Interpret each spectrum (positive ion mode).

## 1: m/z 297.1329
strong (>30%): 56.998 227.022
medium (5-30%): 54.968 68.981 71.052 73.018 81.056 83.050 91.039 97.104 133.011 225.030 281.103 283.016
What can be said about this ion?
Unknown. RT 1251 s.

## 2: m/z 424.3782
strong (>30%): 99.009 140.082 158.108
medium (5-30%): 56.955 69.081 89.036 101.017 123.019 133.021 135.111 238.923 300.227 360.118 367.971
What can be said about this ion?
Best ion formula, uncertain: C26H50NO3+. (p = 0.55). RT 1256 s.

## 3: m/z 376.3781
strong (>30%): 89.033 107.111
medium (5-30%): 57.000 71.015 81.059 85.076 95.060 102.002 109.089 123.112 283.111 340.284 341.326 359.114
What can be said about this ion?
Not annotated. RT 1270 s.

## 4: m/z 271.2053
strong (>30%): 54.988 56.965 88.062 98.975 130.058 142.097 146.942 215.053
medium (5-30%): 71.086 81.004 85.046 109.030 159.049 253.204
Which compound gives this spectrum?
Unassigned. RT 1257 s.

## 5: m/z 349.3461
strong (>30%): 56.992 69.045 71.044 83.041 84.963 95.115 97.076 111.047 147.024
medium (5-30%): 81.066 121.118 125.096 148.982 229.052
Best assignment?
Not annotated. RT 1281 s.

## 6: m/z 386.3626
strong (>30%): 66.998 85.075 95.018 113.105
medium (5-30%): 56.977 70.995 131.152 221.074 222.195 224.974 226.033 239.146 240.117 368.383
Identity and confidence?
The ion is C23H48NO3+. This scan alone may not settle the call. Some main peaks are unassigned, so the spectrum may be mixed. RT 1259 s.

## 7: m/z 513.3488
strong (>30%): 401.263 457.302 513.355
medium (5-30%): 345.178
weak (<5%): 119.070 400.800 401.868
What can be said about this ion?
Best ion formula, uncertain: C32H50O3P+. This scan alone may not settle the call. RT 1277 s.

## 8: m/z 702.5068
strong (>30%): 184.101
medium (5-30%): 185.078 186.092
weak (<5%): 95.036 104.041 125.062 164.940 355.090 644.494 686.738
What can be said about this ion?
Best ion formula, uncertain: C38H73NO8P+. This scan alone may not settle the call. (p = 0.73). RT 1260 s.

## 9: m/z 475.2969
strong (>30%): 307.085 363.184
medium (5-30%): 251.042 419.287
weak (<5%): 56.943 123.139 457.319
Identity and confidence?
The ion is C28H44O4P+. This scan alone may not settle the call. Some main peaks are unassigned, so the spectrum may be mixed. RT 1260 s.

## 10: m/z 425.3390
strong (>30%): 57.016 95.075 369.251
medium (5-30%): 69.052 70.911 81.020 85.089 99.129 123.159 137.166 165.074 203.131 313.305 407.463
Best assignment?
Unknown. RT 1275 s.

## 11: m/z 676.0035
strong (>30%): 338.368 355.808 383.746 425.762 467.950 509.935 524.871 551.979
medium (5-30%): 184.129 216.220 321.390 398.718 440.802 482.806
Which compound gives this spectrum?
Likely inorganic or metal-containing ion. (p = 0.65). RT 1250 s.

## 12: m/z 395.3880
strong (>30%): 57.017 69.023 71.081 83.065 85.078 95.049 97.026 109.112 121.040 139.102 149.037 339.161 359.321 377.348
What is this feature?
No confident match or formula. RT 1256 s.

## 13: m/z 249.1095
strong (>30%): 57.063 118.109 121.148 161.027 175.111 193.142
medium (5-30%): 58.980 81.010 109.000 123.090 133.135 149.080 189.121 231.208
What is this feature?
Best ion formula, uncertain: C12H18NaO4+. Another ion of the same compound would help confirm this. Some main peaks are unassigned, so the spectrum may be mixed. RT 1286 s.

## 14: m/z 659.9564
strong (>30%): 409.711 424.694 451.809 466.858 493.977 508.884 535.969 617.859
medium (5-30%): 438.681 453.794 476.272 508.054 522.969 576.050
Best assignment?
Likely inorganic or metal-containing ion. (p = 0.65). RT 1275 s.

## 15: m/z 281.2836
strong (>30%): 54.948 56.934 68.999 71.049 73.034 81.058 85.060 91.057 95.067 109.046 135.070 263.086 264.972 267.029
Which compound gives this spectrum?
No annotation. RT 1262 s.

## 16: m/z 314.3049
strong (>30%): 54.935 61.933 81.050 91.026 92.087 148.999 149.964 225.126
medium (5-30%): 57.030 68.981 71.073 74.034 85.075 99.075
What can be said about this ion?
Best ion formula, uncertain: C19H40NO2+. Some main peaks are unassigned, so the spectrum may be mixed. RT 1281 s.

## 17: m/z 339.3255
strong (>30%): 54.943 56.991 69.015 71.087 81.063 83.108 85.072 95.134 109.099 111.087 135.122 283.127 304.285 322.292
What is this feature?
Best ion formula, uncertain: C22H43O2+. This scan alone may not settle the call. Some main peaks are unassigned, so the spectrum may be mixed. RT 1259 s.

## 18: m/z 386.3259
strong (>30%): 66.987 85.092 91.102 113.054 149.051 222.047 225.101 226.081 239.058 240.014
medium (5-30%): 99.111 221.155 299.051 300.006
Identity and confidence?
Best ion formula, uncertain: C22H44NO4+. Some main peaks are unassigned, so the spectrum may be mixed. RT 1277 s.

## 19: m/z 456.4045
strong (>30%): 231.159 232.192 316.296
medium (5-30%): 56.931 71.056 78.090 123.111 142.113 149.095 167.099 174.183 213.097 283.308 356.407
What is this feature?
Best ion formula, uncertain: C27H54NO4+. RT 1283 s.

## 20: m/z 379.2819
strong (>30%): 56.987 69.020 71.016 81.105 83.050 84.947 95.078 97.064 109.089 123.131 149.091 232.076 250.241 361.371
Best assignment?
Unassigned. RT 1280 s.

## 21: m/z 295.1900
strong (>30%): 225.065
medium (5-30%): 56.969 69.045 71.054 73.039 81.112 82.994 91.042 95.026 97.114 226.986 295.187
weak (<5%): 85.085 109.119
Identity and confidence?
Not annotated. RT 1270 s.

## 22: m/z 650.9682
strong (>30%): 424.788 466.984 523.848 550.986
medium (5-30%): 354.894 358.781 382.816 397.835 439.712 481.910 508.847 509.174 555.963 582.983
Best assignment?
Likely inorganic or metal-containing ion. (p = 0.65). RT 1260 s.

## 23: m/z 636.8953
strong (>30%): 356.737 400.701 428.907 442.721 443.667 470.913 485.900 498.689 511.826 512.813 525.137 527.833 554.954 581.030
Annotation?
Likely inorganic or metal-containing ion. (p = 0.65). RT 1274 s.

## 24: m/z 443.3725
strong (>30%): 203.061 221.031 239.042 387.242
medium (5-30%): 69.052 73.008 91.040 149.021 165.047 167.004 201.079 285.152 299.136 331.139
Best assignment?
No annotation. RT 1253 s.

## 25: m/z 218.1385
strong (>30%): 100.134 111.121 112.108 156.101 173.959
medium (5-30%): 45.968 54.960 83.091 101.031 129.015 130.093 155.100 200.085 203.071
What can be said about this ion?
Best ion formula, uncertain: C10H20NO4+. Some main peaks are unassigned, so the spectrum may be mixed. RT 1251 s.

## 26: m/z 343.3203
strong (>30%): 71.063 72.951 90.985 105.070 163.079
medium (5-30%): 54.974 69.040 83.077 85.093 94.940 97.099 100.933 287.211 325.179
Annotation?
No confident match or formula. RT 1260 s.

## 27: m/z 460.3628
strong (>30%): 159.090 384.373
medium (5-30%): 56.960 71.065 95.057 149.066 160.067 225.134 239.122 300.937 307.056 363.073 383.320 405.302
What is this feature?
The ion is C25H50NO6+. This scan alone may not settle the call. Some main peaks are unassigned, so the spectrum may be mixed. RT 1265 s.

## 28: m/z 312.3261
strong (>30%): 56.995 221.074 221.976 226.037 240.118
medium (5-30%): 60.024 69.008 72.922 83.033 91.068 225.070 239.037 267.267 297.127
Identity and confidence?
Losses from the precursor: C2H7N to 267.267. RT 1272 s.

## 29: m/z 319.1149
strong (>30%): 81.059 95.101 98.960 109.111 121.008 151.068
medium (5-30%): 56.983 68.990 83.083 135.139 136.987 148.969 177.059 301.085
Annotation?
Best ion formula, uncertain: C15H20NaO6+. Some main peaks are unassigned, so the spectrum may be mixed. RT 1251 s.

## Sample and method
Organism or sample type: Homo sapiens
Instrument: Orbitrap Eclipse
Study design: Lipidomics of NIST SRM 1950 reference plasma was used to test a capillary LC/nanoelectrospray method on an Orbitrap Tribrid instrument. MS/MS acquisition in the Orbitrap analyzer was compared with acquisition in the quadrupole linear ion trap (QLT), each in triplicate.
Method: MS/MS in quadrupole linear ion trap
Material: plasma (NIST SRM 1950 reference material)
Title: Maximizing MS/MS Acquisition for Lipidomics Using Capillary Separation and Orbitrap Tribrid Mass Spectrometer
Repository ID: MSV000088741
